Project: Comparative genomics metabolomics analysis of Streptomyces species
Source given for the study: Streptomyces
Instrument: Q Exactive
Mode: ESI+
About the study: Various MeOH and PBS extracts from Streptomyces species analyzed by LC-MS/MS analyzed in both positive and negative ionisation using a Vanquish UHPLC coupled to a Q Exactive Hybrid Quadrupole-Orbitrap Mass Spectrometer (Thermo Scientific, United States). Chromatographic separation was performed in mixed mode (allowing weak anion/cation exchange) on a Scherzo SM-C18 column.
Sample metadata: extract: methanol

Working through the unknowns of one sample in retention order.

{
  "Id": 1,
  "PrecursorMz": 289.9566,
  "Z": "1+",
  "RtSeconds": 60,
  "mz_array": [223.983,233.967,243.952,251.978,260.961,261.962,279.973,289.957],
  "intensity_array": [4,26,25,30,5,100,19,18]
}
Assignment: Likely inorganic or metal-containing ion.

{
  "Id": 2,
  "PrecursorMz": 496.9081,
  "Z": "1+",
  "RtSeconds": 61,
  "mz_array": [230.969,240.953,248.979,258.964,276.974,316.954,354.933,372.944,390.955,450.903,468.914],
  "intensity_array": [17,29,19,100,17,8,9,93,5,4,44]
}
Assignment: Likely inorganic or metal-containing ion.

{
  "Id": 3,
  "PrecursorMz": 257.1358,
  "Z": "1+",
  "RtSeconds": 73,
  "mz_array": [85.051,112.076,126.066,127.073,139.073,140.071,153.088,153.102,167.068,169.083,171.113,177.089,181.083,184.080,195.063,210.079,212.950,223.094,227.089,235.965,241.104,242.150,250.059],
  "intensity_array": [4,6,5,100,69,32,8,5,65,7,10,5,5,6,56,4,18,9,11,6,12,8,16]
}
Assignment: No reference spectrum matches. No confident formula. Low-mass fragments fit 112.076 C6H10NO+.
